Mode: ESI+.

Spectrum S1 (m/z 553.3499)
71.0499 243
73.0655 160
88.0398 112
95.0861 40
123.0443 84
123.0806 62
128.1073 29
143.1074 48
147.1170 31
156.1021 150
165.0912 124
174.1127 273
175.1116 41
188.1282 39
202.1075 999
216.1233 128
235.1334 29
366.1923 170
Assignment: Fragments with one fitting formula: 174.1127 C8H16NO3+, 156.1021 C8H14NO2+, 123.0806 C8H11O+, 123.0443 C7H7O2+, 88.0398 C3H6NO2+, 73.0655 C4H9O+, 71.0499 C4H7O+. Tentative formulas, best first: C29H49N2O8+ 0.08. It comes off at 14.1 min.

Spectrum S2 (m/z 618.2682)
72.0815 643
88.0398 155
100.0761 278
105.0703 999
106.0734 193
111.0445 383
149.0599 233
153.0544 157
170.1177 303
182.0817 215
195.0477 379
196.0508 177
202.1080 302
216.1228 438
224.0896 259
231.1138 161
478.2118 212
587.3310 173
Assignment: Fragments with one fitting formula: 170.1177 C9H16NO2+, 111.0445 C6H7O2+, 105.0703 C8H9+, 100.0761 C5H10NO+, 88.0398 C3H6NO2+. It comes off at 13.9 min.

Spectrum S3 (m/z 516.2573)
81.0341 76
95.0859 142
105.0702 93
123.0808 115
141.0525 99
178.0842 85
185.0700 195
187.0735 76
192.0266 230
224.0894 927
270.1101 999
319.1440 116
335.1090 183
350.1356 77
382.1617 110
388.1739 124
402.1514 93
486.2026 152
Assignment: C26H39NNaO8+; most likely C26H39NO8 as [M+Na]+. No structure assigned. This scan alone may not settle the call. It comes off at 14.0 min.
Annotated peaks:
388.1739 = C19H27NNaO6+ (C7H12O2 lost)
382.1617 = C17H27NaO8+•
270.1101 = C14H17NNaO3+
224.0894 = C9H15NNaO4+
192.0266 = C7H7NNaO4+
187.0735 = C10H12NaO2+
178.0842 = C8H13NNaO2+
141.0525 = C5H10NaO3+
123.0808 = C8H11O+
105.0702 = C8H9+
95.0859 = C7H11+
81.0341 = C5H5O+

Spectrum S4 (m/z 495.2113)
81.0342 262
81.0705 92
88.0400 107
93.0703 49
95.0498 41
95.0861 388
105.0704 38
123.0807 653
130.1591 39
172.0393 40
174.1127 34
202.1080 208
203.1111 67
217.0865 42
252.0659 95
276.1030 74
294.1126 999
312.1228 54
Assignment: Ion formula probably C27H31N2O7+. It comes off at 14.1 min.
Annotated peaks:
312.1228 = C18H18NO4+ (C9H13NO3 lost)
294.1126 = C18H16NO3+
276.1030 = C18H14NO2+
252.0659 = C15H10NO3+
217.0865 = C13H13O3+
202.1080 = C9H16NO4+
172.0393 = C10H6NO2+
123.0807 = C8H11O+
95.0861 = C7H11+
95.0498 = C6H7O+
93.0703 = C7H9+
88.0400 = C3H6NO2+
81.0705 = C6H9+
81.0342 = C5H5O+

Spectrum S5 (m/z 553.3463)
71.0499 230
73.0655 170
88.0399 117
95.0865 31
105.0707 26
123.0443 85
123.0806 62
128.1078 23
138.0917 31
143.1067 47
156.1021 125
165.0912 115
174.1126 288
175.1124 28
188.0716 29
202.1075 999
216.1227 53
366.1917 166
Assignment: Fragments with one fitting formula: 174.1126 C8H16NO3+, 156.1021 C8H14NO2+, 123.0806 C8H11O+, 123.0443 C7H7O2+, 88.0399 C3H6NO2+, 71.0499 C4H7O+. Tentative formulas, best first: C27H50N2NaO8+ 0.21. It comes off at 14.1 min.

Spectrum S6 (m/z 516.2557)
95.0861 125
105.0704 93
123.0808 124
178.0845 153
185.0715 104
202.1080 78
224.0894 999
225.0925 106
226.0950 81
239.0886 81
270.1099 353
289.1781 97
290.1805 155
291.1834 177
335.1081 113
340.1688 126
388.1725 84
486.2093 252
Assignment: C26H39NNaO8+; most likely C26H39NO8 as [M+Na]+. No structure assigned. It comes off at 13.9 min.
Annotated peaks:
486.2093 = C24H33NNaO8+ (C2H6 lost)
388.1725 = C19H27NNaO6+ (C7H12O2 lost)
291.1834 = C17H25NO3+•
289.1781 = C16H26NaO3+
270.1099 = C14H17NNaO3+
239.0886 = C10H16NaO5+
224.0894 = C9H15NNaO4+
202.1080 = C9H16NO4+
178.0845 = C8H13NNaO2+
123.0808 = C8H11O+
105.0704 = C8H9+
95.0861 = C7H11+

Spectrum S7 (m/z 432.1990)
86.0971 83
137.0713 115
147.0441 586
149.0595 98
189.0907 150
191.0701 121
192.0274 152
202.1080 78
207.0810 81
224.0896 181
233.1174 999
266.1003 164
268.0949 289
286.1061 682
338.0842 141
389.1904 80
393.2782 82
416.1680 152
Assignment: Fragments with one fitting formula: 137.0713 C7H9N2O+, 86.0971 C5H12N+. Tentative formulas, best first: C19H34N3O4S2+ 0.16. It comes off at 14.0 min.

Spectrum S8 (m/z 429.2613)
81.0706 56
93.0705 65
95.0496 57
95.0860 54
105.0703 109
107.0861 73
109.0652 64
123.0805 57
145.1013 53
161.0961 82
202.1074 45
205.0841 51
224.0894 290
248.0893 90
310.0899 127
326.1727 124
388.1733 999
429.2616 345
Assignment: The ion is C24H38NaO5+. This scan alone may not settle the call. Some main peaks are unassigned, so the spectrum may be mixed. It comes off at 13.8 min.

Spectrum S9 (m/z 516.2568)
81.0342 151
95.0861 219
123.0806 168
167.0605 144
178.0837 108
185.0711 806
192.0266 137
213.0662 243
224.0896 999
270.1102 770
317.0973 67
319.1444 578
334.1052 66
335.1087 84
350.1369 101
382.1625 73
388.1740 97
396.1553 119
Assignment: Fragments with one fitting formula: 123.0806 C8H11O+, 95.0861 C7H11+, 81.0342 C5H5O+. It comes off at 14.1 min.

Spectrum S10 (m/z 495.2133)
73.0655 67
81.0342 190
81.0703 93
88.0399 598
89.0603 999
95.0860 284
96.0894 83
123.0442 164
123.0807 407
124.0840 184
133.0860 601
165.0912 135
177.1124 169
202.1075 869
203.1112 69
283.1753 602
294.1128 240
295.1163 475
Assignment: Ion formula probably C27H31N2O7+. This scan alone may not settle the call. It comes off at 14.1 min.
Annotated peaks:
294.1128 = C18H16NO3+
202.1075 = C9H16NO4+
165.0912 = C10H13O2+
123.0807 = C8H11O+
123.0442 = C7H7O2+
95.0860 = C7H11+
88.0399 = C3H6NO2+
81.0703 = C6H9+
81.0342 = C5H5O+
73.0655 = C4H9O+

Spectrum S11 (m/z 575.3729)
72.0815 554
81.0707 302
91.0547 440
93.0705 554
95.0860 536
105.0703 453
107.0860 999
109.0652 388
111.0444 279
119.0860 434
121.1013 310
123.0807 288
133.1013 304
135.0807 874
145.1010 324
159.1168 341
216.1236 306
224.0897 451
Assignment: Ion formula probably C37H51O5+. It comes off at 14.2 min.
Annotated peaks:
159.1168 = C12H15+
145.1010 = C11H13+
135.0807 = C9H11O+
133.1013 = C10H13+
123.0807 = C8H11O+
121.1013 = C9H13+
119.0860 = C9H11+
111.0444 = C6H7O2+
109.0652 = C7H9O+
107.0860 = C8H11+
105.0703 = C8H9+
95.0860 = C7H11+
93.0705 = C7H9+
91.0547 = C7H7+
81.0707 = C6H9+

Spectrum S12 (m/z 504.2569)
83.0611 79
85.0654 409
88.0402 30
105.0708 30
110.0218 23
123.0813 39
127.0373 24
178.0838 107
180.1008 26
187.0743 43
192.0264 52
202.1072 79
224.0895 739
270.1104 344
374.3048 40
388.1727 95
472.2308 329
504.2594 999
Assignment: C25H39NNaO8+; most likely C25H39NO8 as [M+Na]+. No structure assigned. It comes off at 14.0 min.
Annotated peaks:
504.2594 = C25H39NNaO8+ (precursor)
472.2308 = C24H35NNaO7+ (CH4O lost)
388.1727 = C19H27NNaO6+ (C6H12O2 lost)
270.1104 = C14H17NNaO3+
224.0895 = C9H15NNaO4+
202.1072 = C9H16NO4+
192.0264 = C7H7NNaO4+
187.0743 = C10H12NaO2+
178.0838 = C8H13NNaO2+
123.0813 = C8H11O+
105.0708 = C8H9+
88.0402 = C3H6NO2+
85.0654 = C5H9O+

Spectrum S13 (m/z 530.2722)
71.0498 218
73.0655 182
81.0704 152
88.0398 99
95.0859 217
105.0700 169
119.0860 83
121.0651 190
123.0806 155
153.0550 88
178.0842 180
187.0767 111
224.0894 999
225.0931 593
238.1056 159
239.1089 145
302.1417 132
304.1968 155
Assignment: Fragments with one fitting formula: 153.0550 C8H9O3+, 123.0806 C8H11O+, 121.0651 C8H9O+, 119.0860 C9H11+, 105.0700 C8H9+, 95.0859 C7H11+, 88.0398 C3H6NO2+, 81.0704 C6H9+, 73.0655 C4H9O+, 71.0498 C4H7O+. It comes off at 13.9 min.

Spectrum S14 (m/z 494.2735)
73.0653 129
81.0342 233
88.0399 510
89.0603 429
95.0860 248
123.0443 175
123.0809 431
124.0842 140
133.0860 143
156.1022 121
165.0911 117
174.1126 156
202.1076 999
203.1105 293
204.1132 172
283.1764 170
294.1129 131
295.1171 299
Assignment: Ion formula probably C26H40NO8+. Another ion of the same compound would help confirm this. It comes off at 13.9 min.
Annotated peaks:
283.1764 = C12H27O7+
202.1076 = C9H16NO4+
174.1126 = C8H16NO3+
165.0911 = C10H13O2+
156.1022 = C8H14NO2+
133.0860 = C6H13O3+
123.0809 = C8H11O+
123.0443 = C7H7O2+
95.0860 = C7H11+
89.0603 = C4H9O2+
88.0399 = C3H6NO2+
81.0342 = C5H5O+
73.0653 = C4H9O+

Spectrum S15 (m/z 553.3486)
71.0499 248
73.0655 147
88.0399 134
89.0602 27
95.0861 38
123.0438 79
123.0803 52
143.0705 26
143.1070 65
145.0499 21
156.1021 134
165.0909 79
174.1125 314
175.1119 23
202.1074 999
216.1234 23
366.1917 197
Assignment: Tentative formulas, best first: C29H49N2O8+ 0.64. Assuming C29H49N2O8+: fragment formulas: 366.1917 C19H28NO6+, 202.1074 C9H16NO4+, 174.1125 C8H16NO3+, 165.0909 C10H13O2+, 156.1021 C8H14NO2+, 143.1070 C8H15O2+, 123.0803 C8H11O+, 123.0438 C7H7O2+, 88.0399 C3H6NO2+, 73.0655 C4H9O+, 71.0499 C4H7O+. It comes off at 14.2 min.

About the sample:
Source given for the study: Streptomyces
Instrument: Q Exactive
Sample metadata: genotype: wild type; extract: methanol
Project: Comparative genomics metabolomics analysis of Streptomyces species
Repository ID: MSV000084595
